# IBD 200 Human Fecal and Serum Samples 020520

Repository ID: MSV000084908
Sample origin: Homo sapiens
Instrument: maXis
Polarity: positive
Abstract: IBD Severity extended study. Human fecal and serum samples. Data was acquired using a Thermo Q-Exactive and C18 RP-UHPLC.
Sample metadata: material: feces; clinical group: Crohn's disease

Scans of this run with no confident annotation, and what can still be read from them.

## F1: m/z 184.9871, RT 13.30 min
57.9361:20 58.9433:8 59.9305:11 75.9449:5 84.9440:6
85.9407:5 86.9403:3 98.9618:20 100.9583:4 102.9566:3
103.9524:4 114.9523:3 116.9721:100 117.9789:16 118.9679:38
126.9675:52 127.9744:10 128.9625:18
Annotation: Likely inorganic or metal-containing ion. Estimated probability 0.80.

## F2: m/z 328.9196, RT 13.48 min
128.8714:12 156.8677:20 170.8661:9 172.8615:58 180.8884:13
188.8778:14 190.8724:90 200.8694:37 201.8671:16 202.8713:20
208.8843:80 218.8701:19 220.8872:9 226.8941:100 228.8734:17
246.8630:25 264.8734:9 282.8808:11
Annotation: Likely inorganic or metal-containing ion. Estimated probability 0.80.

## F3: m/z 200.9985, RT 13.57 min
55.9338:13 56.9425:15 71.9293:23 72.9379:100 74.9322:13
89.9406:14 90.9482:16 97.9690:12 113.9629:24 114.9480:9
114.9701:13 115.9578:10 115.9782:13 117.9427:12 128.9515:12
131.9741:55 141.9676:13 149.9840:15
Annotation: Likely inorganic or metal-containing ion. Estimated probability 0.80.

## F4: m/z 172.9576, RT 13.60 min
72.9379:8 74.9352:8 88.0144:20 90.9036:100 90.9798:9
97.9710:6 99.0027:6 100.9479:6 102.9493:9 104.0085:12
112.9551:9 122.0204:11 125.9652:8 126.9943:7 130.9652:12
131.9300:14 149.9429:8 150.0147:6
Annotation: Likely inorganic or metal-containing ion. Estimated probability 0.65.

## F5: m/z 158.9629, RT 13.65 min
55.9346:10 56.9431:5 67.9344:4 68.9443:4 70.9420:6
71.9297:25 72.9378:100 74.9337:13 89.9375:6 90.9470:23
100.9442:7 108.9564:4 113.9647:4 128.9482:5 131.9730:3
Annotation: Likely inorganic or metal-containing ion. Estimated probability 0.80.
